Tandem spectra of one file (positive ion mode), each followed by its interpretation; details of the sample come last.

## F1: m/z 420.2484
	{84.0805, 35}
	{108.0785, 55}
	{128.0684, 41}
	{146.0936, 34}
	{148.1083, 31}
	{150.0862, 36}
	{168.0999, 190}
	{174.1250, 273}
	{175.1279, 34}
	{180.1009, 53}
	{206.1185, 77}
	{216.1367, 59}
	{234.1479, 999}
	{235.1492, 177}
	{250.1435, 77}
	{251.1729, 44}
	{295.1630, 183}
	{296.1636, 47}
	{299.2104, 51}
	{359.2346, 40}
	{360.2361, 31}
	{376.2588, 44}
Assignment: Ion formula probably C22H34N3O5+. Eluted at 3.9 min.

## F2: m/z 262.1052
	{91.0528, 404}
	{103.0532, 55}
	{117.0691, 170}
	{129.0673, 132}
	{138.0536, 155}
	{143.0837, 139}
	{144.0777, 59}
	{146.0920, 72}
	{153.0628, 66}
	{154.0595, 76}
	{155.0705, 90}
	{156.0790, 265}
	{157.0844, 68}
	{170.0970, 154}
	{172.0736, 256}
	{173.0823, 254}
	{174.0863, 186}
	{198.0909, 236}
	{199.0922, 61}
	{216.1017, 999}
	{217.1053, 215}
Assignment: Ion C14H16NO4+, likely [M+H]+ of C14H15NO4; structure open. Eluted at 3.7 min.

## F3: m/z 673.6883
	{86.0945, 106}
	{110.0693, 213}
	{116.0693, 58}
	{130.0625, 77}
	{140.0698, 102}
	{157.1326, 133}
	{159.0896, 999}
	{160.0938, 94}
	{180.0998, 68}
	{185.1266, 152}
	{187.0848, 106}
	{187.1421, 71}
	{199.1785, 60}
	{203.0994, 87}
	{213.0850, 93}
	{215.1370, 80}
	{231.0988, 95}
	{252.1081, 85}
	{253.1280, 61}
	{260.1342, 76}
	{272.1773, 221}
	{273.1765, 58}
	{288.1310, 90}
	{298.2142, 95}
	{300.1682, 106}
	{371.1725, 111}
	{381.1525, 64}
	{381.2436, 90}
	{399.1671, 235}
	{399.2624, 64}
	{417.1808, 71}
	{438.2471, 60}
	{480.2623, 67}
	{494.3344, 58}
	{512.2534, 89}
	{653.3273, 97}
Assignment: Small ions: 159.0896 C10H11N2+, 157.1326 C8H17N2O+, 140.0698 C7H10NO2+, 116.0693 C5H10NO2+, 86.0945 C5H12N+. Possible markers: 159.0896 (tryptophan immonium). Eluted at 4.8 min.

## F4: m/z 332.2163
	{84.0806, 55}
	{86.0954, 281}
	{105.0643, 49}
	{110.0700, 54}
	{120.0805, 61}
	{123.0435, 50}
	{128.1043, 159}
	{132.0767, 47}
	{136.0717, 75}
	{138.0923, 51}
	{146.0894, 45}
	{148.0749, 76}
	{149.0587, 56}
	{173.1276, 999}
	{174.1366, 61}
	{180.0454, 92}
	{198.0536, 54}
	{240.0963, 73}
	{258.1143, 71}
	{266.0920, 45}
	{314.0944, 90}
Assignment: Ion C15H30N3O5+, likely [M+H]+ of C15H29N3O5; structure open. Class: Carboxylic acids and derivatives. This scan alone may not settle the call. Eluted at 2.9 min.
Candidates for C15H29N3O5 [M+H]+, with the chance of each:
  13% Ser-Ile-Ile, CCC(C)C(NC(=O)C(NC(=O)C(N)CO)C(C)CC)C(=O)O
  8% Ser-Ile-Leu, CCC(C)C(NC(=O)C(N)CO)C(=O)NC(CC(C)C)C(=O)O
  3% Ser-Leu-Leu, CC(C)CC(NC(=O)C(CC(C)C)NC(=O)C(N)CO)C(=O)O
  3% Ser-Leu-Ile, CCC(C)C(NC(=O)C(CC(C)C)NC(=O)C(N)CO)C(=O)O
  73% something else

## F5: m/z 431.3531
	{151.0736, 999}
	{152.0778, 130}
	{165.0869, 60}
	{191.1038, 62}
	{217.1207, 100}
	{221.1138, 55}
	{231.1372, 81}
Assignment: Assigned ions: 231.1372 C15H19O2+, 217.1207 C14H17O2+, 151.0736 C9H11O2+. Ion formula probably C28H47O3+. Eluted at 7.4 min.
Candidates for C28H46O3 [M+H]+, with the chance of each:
  8% Cc1c(O)cc2c(c1C)OC(C)(C(=O)CCC(C)CCCC(C)CCCC(C)C)CC2 (in silico)
  5% Cc1c(O)cc2c(c1C)OC(C)(CCCC(C)CCCC(C)CCCC(C)C)CC2=O
  4% Cc1cc(O)c(C=O)c2c1OC(C)(CCCC(C)CCCC(C)CCCC(C)C)CC2
  3% Cc1c(O)cc2c(c1C)OC(C)(CCCC(C)CCCC(C)CCCC(C)C=O)CC2 (in silico)
  80% something else

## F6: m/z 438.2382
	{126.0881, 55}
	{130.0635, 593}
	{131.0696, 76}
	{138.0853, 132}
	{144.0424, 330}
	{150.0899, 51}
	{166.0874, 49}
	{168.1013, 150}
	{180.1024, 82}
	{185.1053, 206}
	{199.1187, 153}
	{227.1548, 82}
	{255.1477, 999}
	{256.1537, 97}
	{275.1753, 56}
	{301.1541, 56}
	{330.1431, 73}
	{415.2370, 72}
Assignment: Small ions: 168.1013 C9H14NO2+, 130.0635 C9H8N+. Possible markers: 130.0635 (indole methylene). Eluted at 4.5 min.

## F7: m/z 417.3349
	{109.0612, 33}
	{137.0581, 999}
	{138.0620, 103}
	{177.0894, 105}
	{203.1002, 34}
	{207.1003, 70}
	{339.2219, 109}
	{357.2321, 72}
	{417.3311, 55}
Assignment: Ion formula probably C27H45O3+. Eluted at 7.2 min.

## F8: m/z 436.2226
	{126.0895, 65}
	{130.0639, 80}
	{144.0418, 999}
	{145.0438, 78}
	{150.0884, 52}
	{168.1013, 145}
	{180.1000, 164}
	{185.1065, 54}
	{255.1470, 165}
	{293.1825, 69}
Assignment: Candidate ion formulas, none certain: C25H30N3O4+ 0.32. Small ions: 168.1013 C9H14NO2+, 130.0639 C9H8N+. Eluted at 4.6 min.

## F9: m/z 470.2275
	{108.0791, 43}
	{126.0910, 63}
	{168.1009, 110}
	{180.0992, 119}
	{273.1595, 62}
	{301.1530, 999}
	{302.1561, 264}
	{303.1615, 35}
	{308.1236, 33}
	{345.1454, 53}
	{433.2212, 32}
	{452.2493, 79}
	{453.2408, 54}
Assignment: Candidate ion formulas, none certain: C25H32N3O6+ 0.34. Small ions: 126.0910 C7H12NO+. Eluted at 4.5 min.

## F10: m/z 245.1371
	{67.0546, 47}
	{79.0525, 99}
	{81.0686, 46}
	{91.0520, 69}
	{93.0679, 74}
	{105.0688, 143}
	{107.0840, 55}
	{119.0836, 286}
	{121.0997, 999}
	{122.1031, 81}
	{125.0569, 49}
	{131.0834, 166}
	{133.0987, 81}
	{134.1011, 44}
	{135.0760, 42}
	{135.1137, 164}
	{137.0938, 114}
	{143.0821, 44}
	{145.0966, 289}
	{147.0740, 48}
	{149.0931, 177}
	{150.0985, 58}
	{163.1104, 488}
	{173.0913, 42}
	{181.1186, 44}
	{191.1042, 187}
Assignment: Ion C12H21O5+, likely [M+H]+ of C12H20O5; structure open. Eluted at 3.0 min.

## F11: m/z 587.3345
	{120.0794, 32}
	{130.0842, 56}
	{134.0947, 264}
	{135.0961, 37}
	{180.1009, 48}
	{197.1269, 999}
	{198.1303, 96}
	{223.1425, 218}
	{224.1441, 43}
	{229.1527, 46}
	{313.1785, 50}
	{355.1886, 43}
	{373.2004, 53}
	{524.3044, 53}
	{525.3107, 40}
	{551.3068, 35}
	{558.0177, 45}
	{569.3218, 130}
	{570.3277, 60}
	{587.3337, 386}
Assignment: Candidate ion formulas, none certain: C29H51N2O8S+ 0.11. Precursor loses H2O to 569.3218. Small ions: 134.0947 C9H12N+. Eluted at 3.5 min.

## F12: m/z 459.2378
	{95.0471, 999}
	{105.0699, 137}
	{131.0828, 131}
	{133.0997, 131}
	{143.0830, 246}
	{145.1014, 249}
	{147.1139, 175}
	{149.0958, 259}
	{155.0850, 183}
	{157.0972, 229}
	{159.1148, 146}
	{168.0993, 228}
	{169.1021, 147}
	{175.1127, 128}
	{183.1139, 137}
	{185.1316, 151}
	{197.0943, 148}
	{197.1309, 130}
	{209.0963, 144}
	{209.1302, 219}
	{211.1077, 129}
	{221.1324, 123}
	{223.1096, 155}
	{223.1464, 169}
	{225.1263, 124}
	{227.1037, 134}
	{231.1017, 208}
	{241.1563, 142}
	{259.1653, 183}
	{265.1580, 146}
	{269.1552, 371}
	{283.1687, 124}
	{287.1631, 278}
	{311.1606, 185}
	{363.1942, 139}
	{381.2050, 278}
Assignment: Fragments: 269.1552 C11H25O7+, 95.0471 C6H7O+. Ion formula probably C26H35O7+. Eluted at 4.3 min.

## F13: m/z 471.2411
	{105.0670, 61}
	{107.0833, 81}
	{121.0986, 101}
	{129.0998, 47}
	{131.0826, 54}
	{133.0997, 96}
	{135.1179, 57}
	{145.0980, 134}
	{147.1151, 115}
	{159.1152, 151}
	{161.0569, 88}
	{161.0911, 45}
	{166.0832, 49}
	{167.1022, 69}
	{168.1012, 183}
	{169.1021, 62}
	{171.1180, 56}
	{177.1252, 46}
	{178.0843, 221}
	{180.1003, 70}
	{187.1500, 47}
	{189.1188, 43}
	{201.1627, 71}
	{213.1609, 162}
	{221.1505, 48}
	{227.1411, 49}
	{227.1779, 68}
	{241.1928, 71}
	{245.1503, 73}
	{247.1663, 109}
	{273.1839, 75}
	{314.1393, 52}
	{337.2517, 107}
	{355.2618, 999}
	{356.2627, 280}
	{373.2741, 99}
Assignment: Ion formula probably C24H39O7S+. Class: Steroids and steroid derivatives. Eluted at 3.6 min.

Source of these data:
Species: Homo sapiens
Acquired on: impact
Sample metadata: material: feces; clinical group: Crohn's disease; treatment: surgery (ileocolonic resection or colectomy)
Dataset: SEED Grants - IBD Fecal
